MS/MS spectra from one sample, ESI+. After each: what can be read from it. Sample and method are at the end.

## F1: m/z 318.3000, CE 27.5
very strong: m/z 318.300 [precursor]
strong: m/z 256.263 [C16H34NO+ (loss of C2H6O2)]
medium: m/z 68.896,69.065,88.076 [C4H10NO+]
Assignment: Likely formula C18H39NO3 ([M+H]+, ion C18H40NO3+). Confidence 0.77.

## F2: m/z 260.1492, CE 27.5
very strong: m/z 85.028 [C4H5O2+],260.149 [precursor]
strong: m/z 60.081 [C3H10N+],99.044 [C5H7O2+]
medium: m/z 201.075 [C9H13O5+ (loss of C3H9N)]
Assignment: Tentatively the lipid CAR 5:1;O (C12H21NO5, [M+H]+). Confidence 0.55.

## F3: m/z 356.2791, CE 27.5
very strong: m/z 121.065 [C8H9O+],227.128 [C12H19O4+]
Assignment: Tentatively CC(C)(C)CC(C)(C)c1ccc(OCCOCCOCCO)cc1 (C20H34O4, [M+NH4]+). Confidence 0.53.
Possible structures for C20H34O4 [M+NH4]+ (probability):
- CC(C)(C)CC(C)(C)c1ccc(OCCOCCOCCO)cc1 0.53
- CCCCCC(C)(C)c1ccc(OCCOCCOCCO)cc1 0.03
- something else 0.44

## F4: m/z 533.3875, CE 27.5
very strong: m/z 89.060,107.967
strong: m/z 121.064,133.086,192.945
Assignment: Ion formula C28H54NO8+; adduct and structure open. What was isolated is the M+1 isotope of that ion.

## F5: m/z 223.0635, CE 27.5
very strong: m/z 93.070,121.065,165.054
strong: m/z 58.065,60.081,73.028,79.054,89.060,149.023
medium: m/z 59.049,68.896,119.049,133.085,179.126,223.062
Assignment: Low-mass fragments fit 133.085 C6H13O3+, 121.065 C8H9O+, 93.070 C7H9+, 89.060 C4H9O2+, 79.054 C6H7+, 73.028 C3H5O2+, 59.049 C3H7O+, 58.065 C3H8N+.

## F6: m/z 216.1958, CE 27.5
very strong: m/z 100.076 [C5H10NO+],216.196 [precursor]
medium: m/z 111.044,155.070,156.150,173.081,198.185 [C12H24NO+ (loss of H2O)]
weak: m/z 58.065 [C3H8N+],87.044 [C4H7O2+],87.068
Assignment: Likely formula C12H25NO2 ([M+H]+, ion C12H26NO2+). Confidence 0.83.

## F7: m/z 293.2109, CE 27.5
very strong: m/z 101.060 [C5H9O2+]
strong: m/z 57.070 [C4H9+],163.112 [C11H15O+],293.211 [precursor]
Assignment: Likely formula C18H28O3 ([M+H]+, ion C18H29O3+). Likely class: Benzene and substituted derivatives. Confidence 0.90.
Possible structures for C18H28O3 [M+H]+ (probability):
- 2-(5-tert-butyl-2-propoxyphenyl)-2-ethyl-1,3-dioxolane, CCCOc1ccc(C(C)(C)C)cc1C1(CC)OCCO1 0.12
- 2-(3-tert-butyl-4-propoxyphenyl)-2-ethyl-1,3-dioxolane, CCCOc1ccc(C2(CC)OCCO2)cc1C(C)(C)C 0.05
- something else 0.83

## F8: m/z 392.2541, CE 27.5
very strong: m/z 57.070 [C4H9+],308.196 [C16H26N3O3+ (loss of C5H8O)],374.243 [C21H32N3O3+ (loss of H2O)],376.259
strong: m/z 207.113 [C11H15N2O2+],392.254 [precursor]
Assignment: Likely formula C21H33N3O4 ([M+H]+, ion C21H34N3O4+). Confidence 0.89.
Possible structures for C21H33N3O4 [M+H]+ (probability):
- CC(C)(C)C(=O)Nc1cc(NC(=O)C(C)(C)C)c(O)c(NC(=O)C(C)(C)C)c1 (in silico) 0.11
- CC(C)(C)C(=O)Nc1cc(NC(=O)C(C)(C)C)cc(NC(=O)C(C)(C)CO)c1 (in silico) 0.03
- something else 0.86

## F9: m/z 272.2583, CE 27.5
very strong: m/z 272.258 [precursor]
strong: m/z 104.070 [C4H10NO2+]
medium: m/z 58.065 [C3H8N+]
Assignment: Ion formula probably C16H34NO2+. Another ion of the same compound would help confirm this. Confidence 0.79.

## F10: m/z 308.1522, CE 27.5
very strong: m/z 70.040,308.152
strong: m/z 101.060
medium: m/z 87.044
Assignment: Likely Tebuconazole, CC(C)(C)C(O)(CCc1ccc(Cl)cc1)Cn1cncn1 (C16H22ClN3O, [M+H]+). Confidence 0.84.
Possible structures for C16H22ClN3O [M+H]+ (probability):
- Tebuconazole, CC(C)(C)C(O)(CCc1ccc(Cl)cc1)Cn1cncn1 0.84
- something else 0.16

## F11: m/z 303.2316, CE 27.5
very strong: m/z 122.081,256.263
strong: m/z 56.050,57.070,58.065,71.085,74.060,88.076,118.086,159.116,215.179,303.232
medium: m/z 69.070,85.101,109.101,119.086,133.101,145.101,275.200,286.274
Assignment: Ion formula probably C20H31O2+. Much of the strong signal is not assigned to this ion.

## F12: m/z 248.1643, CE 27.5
very strong: m/z 85.065 [C5H9O+],216.138 [C14H18NO+ (loss of CH4O)],248.164 [precursor]
strong: m/z 69.011,148.075 [C9H10NO+]
Assignment: Likely formula C15H21NO2 ([M+H]+, ion C15H22NO2+). Confidence 0.74.

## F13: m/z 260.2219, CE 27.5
very strong: m/z 260.222 [precursor]
strong: m/z 85.028 [C4H5O2+],116.070 [C5H10NO2+]
medium: m/z 73.028 [C3H5O2+],242.211 [C14H28NO2+ (loss of H2O)]
Assignment: Likely formula C14H29NO3 ([M+H]+, ion C14H30NO3+). Confidence 0.89.

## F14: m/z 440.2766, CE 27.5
very strong: m/z 104.107 [C5H14NO+],184.074
Assignment: Probably LPC 12:0, C20H42NO7P, as [M+H]+. Confidence 0.83.

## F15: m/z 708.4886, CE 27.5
very strong: m/z 89.060 [C4H9O2+]
strong: m/z 57.070 [C4H9+],133.086 [C6H13O3+]
Assignment: Ion formula probably C36H70NO12+. Confidence 0.59.
Possible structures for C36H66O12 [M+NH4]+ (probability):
- Octoxynol-11, CC(C)(C)CC(C)(C)c1ccc(OCCOCCOCCOCCOCCOCCOCCOCCOCCOCCOCCO)cc1 0.35
- something else 0.65

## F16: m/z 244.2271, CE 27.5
very strong: m/z 244.227 [precursor]
strong: m/z 69.003,74.060 [C3H8NO+],88.076 [C4H10NO+],115.039,226.180
Assignment: Likely formula C14H29NO2 ([M+H]+, ion C14H30NO2+). Confidence 0.76.

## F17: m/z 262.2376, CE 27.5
very strong: m/z 262.237 [precursor]
strong: m/z 214.216 [C13H28NO+ (loss of CH4O2)]
medium: m/z 56.050 [C3H6N+],74.060 [C3H8NO+],88.075 [C4H10NO+],122.081 [C4H12NO3+],135.117 [C10H15+],143.089,153.127,245.157
weak: m/z 58.065 [C3H8N+],69.001,101.059 [C5H9O2+],118.086 [C5H12NO2+],185.153 [C11H21O2+ (loss of C3H11NO)]
Assignment: Tentatively N,N-bis(2-hydroxyethyl)decan-1-amine oxide, CCCCCCCCCC[N+]([O-])(CCO)CCO or a related isomer (C14H31NO3, [M+H]+). Confidence 0.60.
Possible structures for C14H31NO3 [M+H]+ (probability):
- N,N-bis(2-hydroxyethyl)decan-1-amine oxide, CCCCCCCCCC[N+]([O-])(CCO)CCO 0.60
- something else 0.40

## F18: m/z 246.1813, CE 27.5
very strong: m/z 72.081 [C4H10N+],84.081 [C5H10N+],88.076 [C4H10NO+],106.086 [C4H12NO2+],228.232
strong: m/z 57.070 [C4H9+],70.065 [C4H8N+],86.096 [C5H12N+],102.091 [C5H12NO+],246.184 [precursor]
medium: m/z 130.086 [C6H12NO2+],184.206,202.217
Assignment: Likely formula C11H23N3O3 ([M+H]+, ion C11H24N3O3+). This scan alone may not settle the call. Confidence 0.90.
Possible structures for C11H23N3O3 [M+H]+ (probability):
- Valyllysine, CC(C)C(N)C(=O)NC(CCCCN)C(=O)O 0.30
- something else 0.70

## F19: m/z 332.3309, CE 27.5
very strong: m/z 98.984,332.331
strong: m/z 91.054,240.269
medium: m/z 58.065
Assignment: [M]+ of C23H42N: Benzyl-dimethyl-tetradecylammonium, CCCCCCCCCCCCCC[N+](C)(C)Cc1ccccc1, or an isomer much like it.

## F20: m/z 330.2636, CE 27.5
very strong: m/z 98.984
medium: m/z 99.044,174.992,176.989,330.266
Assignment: Ion formula probably C18H36NO4+. Much of the strong signal is not assigned to this ion.

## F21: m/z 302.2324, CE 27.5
very strong: m/z 99.044 [C5H7O2+]
strong: m/z 57.070 [C4H9+],106.086 [C4H12NO2+],275.175,284.258,302.232 [precursor]
Assignment: Ion formula probably C16H32NO4+. Confidence 0.68.

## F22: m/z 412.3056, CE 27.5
very strong: m/z 412.305 [precursor]
strong: m/z 69.005,85.028 [C4H5O2+],121.101
Assignment: Ion formula probably C23H42NO5+. Likely class: Fatty Acyls. Confidence 0.55.
